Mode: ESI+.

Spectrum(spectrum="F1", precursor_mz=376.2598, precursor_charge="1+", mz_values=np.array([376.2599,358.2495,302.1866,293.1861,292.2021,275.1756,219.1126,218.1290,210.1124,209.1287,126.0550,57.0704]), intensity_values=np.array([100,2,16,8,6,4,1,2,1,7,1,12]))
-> Likely CC(C)(C)C(=O)Nc1cc(NC(=O)C(C)(C)C)cc(NC(=O)C(C)(C)C)c1 (C21H33N3O3, [M+H]+). Class: Benzene and substituted derivatives. Estimated probability 0.75. RT 4.6 min.
Structure candidates for C21H33N3O3 [M+H]+, most likely first: CC(C)(C)C(=O)Nc1cc(NC(=O)C(C)(C)C)cc(NC(=O)C(C)(C)C)c1 0.75 | none of these 0.25
Fragment ions: m/z 376.2599 C21H34N3O3+ (precursor) | m/z 358.2495 C21H32N3O2+ loss of H2O | m/z 302.1866 C17H24N3O2+ loss of C4H10O | m/z 293.1861 C16H25N2O3+ loss of C5H9N | m/z 292.2021 C16H26N3O2+ (piece *Nc1cc(NC(=O)C(C)(C)C)cc(NC(=O)C(C)(C)C)c1) | m/z 275.1756 C16H23N2O2+ (piece *c1cc(NC(=O)C(C)(C)C)cc(NC(=O)C(C)(C)C)c1) | m/z 219.1126 C12H15N2O2+ | m/z 218.1290 C12H16N3O+ | m/z 210.1124 C11H16NO3+ | m/z 209.1287 C11H17N2O2+ | m/z 126.0550 C6H8NO2+ | m/z 57.0704 C4H9+ (piece *C(C)(C)C)

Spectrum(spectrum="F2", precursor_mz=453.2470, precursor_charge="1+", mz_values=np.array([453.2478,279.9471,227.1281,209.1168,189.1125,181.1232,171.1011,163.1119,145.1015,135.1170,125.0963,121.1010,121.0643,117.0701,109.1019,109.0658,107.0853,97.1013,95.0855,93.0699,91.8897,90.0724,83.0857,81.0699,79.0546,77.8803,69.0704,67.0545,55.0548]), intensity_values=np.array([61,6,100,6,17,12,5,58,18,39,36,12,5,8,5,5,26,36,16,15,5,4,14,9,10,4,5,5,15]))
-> Best ion formula, uncertain: C24H37O8+. Another ion of the same compound would help confirm this. Estimated probability 0.66. RT 4.4 min.
Fragment ions: m/z 453.2478 C24H37O8+ (precursor) | m/z 227.1281 C12H19O4+ | m/z 209.1168 C12H17O3+ | m/z 189.1125 C9H17O4+ | m/z 181.1232 C11H17O2+ | m/z 171.1011 C9H15O3+ | m/z 163.1119 C11H15O+ | m/z 145.1015 C11H13+ | m/z 135.1170 C10H15+ | m/z 125.0963 C8H13O+ | m/z 121.1010 C9H13+ | m/z 121.0643 C8H9O+ | m/z 117.0701 C9H9+ | m/z 109.1019 C8H13+ | m/z 109.0658 C7H9O+ | m/z 107.0853 C8H11+ | m/z 97.1013 C7H13+ | m/z 95.0855 C7H11+ | m/z 93.0699 C7H9+ | m/z 83.0857 C6H11+ | m/z 81.0699 C6H9+ | m/z 79.0546 C6H7+ | m/z 69.0704 C5H9+ | m/z 67.0545 C5H7+ | m/z 55.0548 C4H7+

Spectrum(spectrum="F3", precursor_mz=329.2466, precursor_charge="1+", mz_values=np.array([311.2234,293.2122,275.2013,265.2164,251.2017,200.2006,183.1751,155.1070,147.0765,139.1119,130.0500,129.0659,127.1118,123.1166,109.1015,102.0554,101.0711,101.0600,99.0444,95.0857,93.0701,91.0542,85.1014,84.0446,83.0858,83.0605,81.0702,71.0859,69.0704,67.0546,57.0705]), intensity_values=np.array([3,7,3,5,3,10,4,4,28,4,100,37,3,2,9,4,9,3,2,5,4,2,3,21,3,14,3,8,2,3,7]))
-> By mass alone: 129.0659 C5H9N2O2+, 109.1015 C8H13+, 101.0711 C4H9N2O+, 95.0857 C7H11+, 84.0446 C4H6NO+, 83.0605 C4H7N2+, 71.0859 C5H11+. Possible markers: 84.0446 (glutamate or glutamine fragment). Formula: undetermined. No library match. RT 4.5 min.

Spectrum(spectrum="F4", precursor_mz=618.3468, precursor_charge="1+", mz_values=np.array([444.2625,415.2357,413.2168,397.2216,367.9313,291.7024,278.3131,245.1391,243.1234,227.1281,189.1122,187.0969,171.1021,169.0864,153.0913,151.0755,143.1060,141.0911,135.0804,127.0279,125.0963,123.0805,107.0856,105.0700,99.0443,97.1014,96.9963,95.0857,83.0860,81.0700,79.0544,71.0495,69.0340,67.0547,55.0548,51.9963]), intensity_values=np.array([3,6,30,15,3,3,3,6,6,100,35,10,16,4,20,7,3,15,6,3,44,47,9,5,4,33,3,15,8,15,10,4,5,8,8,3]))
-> By mass alone: 171.1021 C9H15O3+, 153.0913 C9H13O2+, 151.0755 C9H11O2+, 141.0911 C8H13O2+, 135.0804 C9H11O+, 125.0963 C8H13O+, 123.0805 C8H11O+, 107.0856 C8H11+, 105.0700 C8H9+, 97.1014 C7H13+, 95.0857 C7H11+, 83.0860 C6H11+, 81.0700 C6H9+, 79.0544 C6H7+, 67.0547 C5H7+, 55.0548 C4H7+. Formula: undetermined. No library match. RT 4.6 min.

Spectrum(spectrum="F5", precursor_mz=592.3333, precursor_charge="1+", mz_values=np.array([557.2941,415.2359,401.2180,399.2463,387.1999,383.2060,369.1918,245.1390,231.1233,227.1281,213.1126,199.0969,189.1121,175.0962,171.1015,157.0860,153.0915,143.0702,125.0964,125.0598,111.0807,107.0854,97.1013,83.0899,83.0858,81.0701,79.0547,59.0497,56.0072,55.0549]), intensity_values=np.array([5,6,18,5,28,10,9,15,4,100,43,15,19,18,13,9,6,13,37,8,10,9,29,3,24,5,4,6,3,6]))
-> Best ion formula, uncertain: C28H50NO12+. RT 4.4 min.
Fragment ions: m/z 401.2180 C20H33O8+ | m/z 383.2060 C20H31O7+ | m/z 369.1918 C19H29O7+ | m/z 245.1390 C12H21O5+ | m/z 231.1233 C11H19O5+ | m/z 227.1281 C12H19O4+ | m/z 213.1126 C11H17O4+ | m/z 199.0969 C10H15O4+ | m/z 189.1121 C9H17O4+ | m/z 175.0962 C8H15O4+ | m/z 171.1015 C9H15O3+ | m/z 157.0860 C8H13O3+ | m/z 153.0915 C9H13O2+ | m/z 143.0702 C7H11O3+ | m/z 125.0964 C8H13O+ | m/z 125.0598 C7H9O2+ | m/z 111.0807 C7H11O+ | m/z 107.0854 C8H11+ | m/z 97.1013 C7H13+ | m/z 83.0858 C6H11+ | m/z 81.0701 C6H9+ | m/z 79.0547 C6H7+ | m/z 59.0497 C3H7O+ | m/z 55.0549 C4H7+

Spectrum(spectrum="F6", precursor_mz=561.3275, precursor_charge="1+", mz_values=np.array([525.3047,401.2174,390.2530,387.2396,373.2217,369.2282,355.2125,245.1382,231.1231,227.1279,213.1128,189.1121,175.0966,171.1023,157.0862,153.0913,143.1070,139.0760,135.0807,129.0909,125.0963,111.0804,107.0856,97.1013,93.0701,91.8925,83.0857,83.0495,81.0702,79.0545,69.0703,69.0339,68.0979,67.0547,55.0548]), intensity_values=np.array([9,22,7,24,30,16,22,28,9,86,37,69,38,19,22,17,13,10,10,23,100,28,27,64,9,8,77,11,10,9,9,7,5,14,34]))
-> Best ion formula, uncertain: C28H49O11+. RT 4.5 min.
Fragment ions: m/z 401.2174 C20H33O8+ | m/z 373.2217 C19H33O7+ | m/z 369.2282 C20H33O6+ | m/z 355.2125 C19H31O6+ | m/z 245.1382 C12H21O5+ | m/z 231.1231 C11H19O5+ | m/z 227.1279 C12H19O4+ | m/z 213.1128 C11H17O4+ | m/z 189.1121 C9H17O4+ | m/z 175.0966 C8H15O4+ | m/z 171.1023 C9H15O3+ | m/z 157.0862 C8H13O3+ | m/z 153.0913 C9H13O2+ | m/z 143.1070 C8H15O2+ | m/z 139.0760 C8H11O2+ | m/z 135.0807 C9H11O+ | m/z 129.0909 C7H13O2+ | m/z 125.0963 C8H13O+ | m/z 111.0804 C7H11O+ | m/z 107.0856 C8H11+ | m/z 97.1013 C7H13+ | m/z 93.0701 C7H9+ | m/z 83.0857 C6H11+ | m/z 83.0495 C5H7O+ | m/z 81.0702 C6H9+ | m/z 79.0545 C6H7+ | m/z 69.0703 C5H9+ | m/z 69.0339 C4H5O+ | m/z 67.0547 C5H7+ | m/z 55.0548 C4H7+

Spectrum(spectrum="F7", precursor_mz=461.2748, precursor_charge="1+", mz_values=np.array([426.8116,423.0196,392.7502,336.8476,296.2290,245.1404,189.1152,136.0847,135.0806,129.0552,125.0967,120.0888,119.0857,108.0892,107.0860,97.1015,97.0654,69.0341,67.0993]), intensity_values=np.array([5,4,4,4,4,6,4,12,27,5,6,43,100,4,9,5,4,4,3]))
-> C23H41O9+; most likely C23H40O9 as [M+H]+. No structure assigned. Class: Glycerolipids. A better scan would help confirm this. Estimated probability 0.93. RT 4.7 min.
Fragment ions: m/z 135.0806 C9H11O+ | m/z 129.0552 C6H9O3+ | m/z 125.0967 C8H13O+ | m/z 119.0857 C9H11+ | m/z 107.0860 C8H11+ | m/z 97.1015 C7H13+

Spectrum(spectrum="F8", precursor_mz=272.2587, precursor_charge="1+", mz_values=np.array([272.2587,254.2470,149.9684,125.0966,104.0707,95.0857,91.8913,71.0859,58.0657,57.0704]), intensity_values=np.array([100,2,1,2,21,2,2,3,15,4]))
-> [M+H]+ of C16H33NO2; probably 2-(Dodecyldimethylammonio)acetate, CCCCCCCCCCCC[N+](C)(C)CC(=O)[O-] or a near isomer. Class: Carboxylic acids and derivatives. Estimated probability 0.81. RT 4.5 min.
Structure candidates for C16H33NO2 [M+H]+, most likely first: 2-(Dodecyldimethylammonio)acetate, CCCCCCCCCCCC[N+](C)(C)CC(=O)[O-] 0.81 | none of these 0.19
Fragment ions: m/z 272.2587 C16H34NO2+ (precursor) | m/z 125.0966 C8H13O+ | m/z 104.0707 C4H10NO2+ | m/z 95.0857 C7H11+ | m/z 71.0859 C5H11+ | m/z 58.0657 C3H8N+ | m/z 57.0704 C4H9+

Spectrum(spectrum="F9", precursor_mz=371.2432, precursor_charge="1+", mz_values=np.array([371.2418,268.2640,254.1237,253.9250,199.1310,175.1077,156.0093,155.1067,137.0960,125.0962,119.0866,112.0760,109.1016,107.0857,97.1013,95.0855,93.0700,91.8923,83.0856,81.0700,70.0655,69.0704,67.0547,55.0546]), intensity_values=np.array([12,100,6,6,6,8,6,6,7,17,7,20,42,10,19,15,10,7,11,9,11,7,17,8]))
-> By mass alone: 155.1067 C9H15O2+, 137.0960 C9H13O+, 125.0962 C8H13O+, 112.0760 C6H10NO+, 109.1016 C8H13+, 107.0857 C8H11+, 97.1013 C7H13+, 95.0855 C7H11+, 93.0700 C7H9+, 83.0856 C6H11+, 81.0700 C6H9+, 70.0655 C4H8N+, 67.0547 C5H7+, 55.0546 C4H7+. Formula: undetermined. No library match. RT 4.9 min.

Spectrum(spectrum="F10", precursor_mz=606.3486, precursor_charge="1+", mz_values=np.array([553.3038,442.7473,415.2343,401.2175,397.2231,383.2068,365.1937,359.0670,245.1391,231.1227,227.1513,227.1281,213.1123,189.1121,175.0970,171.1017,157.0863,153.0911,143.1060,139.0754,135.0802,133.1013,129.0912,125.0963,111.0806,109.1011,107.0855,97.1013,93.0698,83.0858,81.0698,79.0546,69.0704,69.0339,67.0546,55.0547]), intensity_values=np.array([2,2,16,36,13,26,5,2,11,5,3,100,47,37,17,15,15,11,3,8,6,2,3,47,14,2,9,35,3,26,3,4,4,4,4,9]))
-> Best ion formula, uncertain: C29H52NO12+. RT 4.6 min.
Fragment ions: m/z 415.2343 C21H35O8+ | m/z 401.2175 C20H33O8+ | m/z 397.2231 C21H33O7+ | m/z 383.2068 C20H31O7+ | m/z 245.1391 C12H21O5+ | m/z 231.1227 C11H19O5+ | m/z 227.1281 C12H19O4+ | m/z 213.1123 C11H17O4+ | m/z 189.1121 C9H17O4+ | m/z 175.0970 C8H15O4+ | m/z 171.1017 C9H15O3+ | m/z 157.0863 C8H13O3+ | m/z 153.0911 C9H13O2+ | m/z 139.0754 C8H11O2+ | m/z 135.0802 C9H11O+ | m/z 125.0963 C8H13O+ | m/z 111.0806 C7H11O+ | m/z 107.0855 C8H11+ | m/z 97.1013 C7H13+ | m/z 83.0858 C6H11+ | m/z 69.0704 C5H9+ | m/z 67.0546 C5H7+ | m/z 55.0547 C4H7+

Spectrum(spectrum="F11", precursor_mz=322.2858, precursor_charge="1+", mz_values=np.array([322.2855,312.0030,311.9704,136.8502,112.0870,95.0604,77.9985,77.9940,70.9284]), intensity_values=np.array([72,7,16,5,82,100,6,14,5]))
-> C19H36N3O+; most likely C19H35N3O as [M+H]+. No structure assigned. Estimated probability 0.83. RT 4.8 min.
Fragment ions: m/z 322.2855 C19H36N3O+ (precursor) | m/z 112.0870 C5H10N3+ | m/z 95.0604 C5H7N2+ | m/z 77.9985 C4NO+

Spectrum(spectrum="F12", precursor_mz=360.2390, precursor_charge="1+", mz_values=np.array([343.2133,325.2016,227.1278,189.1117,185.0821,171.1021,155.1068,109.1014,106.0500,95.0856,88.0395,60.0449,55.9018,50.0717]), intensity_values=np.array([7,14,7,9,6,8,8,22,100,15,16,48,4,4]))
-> C18H34NO6+; most likely C18H33NO6 as [M+H]+. No structure assigned. Class: Carboxylic acids and derivatives. Estimated probability 0.87. RT 4.9 min.
Structure candidates for C18H33NO6 [M+H]+, most likely first: O=C(O)CCCCCCCCCCCCCC(=O)NC(CO)C(=O)O (in silico) 0.19 | none of these 0.81
Fragment ions: m/z 325.2016 C18H29O5+ loss of H2O + NH3 | m/z 227.1278 C12H19O4+ | m/z 189.1117 C9H17O4+ | m/z 185.0821 C9H13O4+ | m/z 171.1021 C9H15O3+ | m/z 155.1068 C9H15O2+ | m/z 109.1014 C8H13+ | m/z 106.0500 C3H8NO3+ | m/z 95.0856 C7H11+ | m/z 88.0395 C3H6NO2+ | m/z 60.0449 C2H6NO+

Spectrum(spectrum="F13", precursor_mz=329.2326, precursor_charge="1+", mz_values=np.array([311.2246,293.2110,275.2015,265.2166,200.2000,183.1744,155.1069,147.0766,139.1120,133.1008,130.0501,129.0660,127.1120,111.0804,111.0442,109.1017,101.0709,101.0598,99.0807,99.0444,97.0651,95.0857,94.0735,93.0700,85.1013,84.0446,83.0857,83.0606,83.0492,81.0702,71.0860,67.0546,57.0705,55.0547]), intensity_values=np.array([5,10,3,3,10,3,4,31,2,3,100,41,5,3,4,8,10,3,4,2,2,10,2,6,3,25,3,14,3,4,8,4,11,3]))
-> Ion formula C18H33O5+; adduct and structure open. A better scan would help confirm this. Some main peaks are unassigned, so the spectrum may be mixed. RT 4.5 min.

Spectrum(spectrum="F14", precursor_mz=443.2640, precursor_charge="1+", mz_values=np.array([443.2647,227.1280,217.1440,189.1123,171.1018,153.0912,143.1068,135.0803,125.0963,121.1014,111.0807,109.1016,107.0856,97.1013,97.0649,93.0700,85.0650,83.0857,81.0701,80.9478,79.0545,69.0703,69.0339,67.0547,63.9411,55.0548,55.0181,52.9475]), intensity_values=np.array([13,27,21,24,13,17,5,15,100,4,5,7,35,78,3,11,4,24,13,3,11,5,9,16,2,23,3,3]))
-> Best ion formula, uncertain: C23H39O8+. Estimated probability 0.78. RT 4.7 min.
Fragment ions: m/z 443.2647 C23H39O8+ (precursor) | m/z 227.1280 C12H19O4+ | m/z 217.1440 C11H21O4+ | m/z 189.1123 C9H17O4+ | m/z 171.1018 C9H15O3+ | m/z 153.0912 C9H13O2+ | m/z 143.1068 C8H15O2+ | m/z 135.0803 C9H11O+ | m/z 125.0963 C8H13O+ | m/z 111.0807 C7H11O+ | m/z 109.1016 C8H13+ | m/z 107.0856 C8H11+ | m/z 97.1013 C7H13+ | m/z 93.0700 C7H9+ | m/z 83.0857 C6H11+ | m/z 81.0701 C6H9+ | m/z 79.0545 C6H7+ | m/z 69.0703 C5H9+ | m/z 69.0339 C4H5O+ | m/z 67.0547 C5H7+ | m/z 55.0548 C4H7+

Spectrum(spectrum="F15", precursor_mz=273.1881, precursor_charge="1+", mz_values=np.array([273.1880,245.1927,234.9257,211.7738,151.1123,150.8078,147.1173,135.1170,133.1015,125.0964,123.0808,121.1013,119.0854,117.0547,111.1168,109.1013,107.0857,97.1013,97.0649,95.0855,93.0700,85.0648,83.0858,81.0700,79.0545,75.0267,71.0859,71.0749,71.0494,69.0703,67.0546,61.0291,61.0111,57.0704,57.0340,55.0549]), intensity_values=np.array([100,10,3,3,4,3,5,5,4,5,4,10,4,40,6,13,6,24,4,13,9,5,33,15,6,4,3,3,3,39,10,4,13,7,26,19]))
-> Losses from the precursor: CO to 245.1927. By mass alone: 125.0964 C8H13O+, 111.1168 C8H15+, 109.1013 C8H13+, 97.1013 C7H13+, 97.0649 C6H9O+, 95.0855 C7H11+, 85.0648 C5H9O+, 83.0858 C6H11+, 81.0700 C6H9+, 71.0859 C5H11+, 71.0494 C4H7O+, 69.0703 C5H9+, 67.0546 C5H7+, 57.0704 C4H9+. Formula: undetermined. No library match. RT 4.4 min.

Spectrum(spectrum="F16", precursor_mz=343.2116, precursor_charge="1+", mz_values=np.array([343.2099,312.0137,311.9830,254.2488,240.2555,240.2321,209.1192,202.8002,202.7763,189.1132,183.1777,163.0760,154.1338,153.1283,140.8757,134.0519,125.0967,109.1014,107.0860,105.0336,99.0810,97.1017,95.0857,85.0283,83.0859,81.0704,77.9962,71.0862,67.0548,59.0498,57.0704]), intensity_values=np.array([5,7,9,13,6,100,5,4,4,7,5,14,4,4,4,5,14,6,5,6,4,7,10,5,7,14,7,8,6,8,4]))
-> Best ion formula, uncertain: C18H31O6+. Another ion of the same compound would help confirm this. Some main peaks are unassigned, so the spectrum may be mixed. RT 4.4 min.

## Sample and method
Organism: Homo sapiens
MS platform: Q Exactive
Material: skin swab
Dataset: Pharm vs Control Skin study
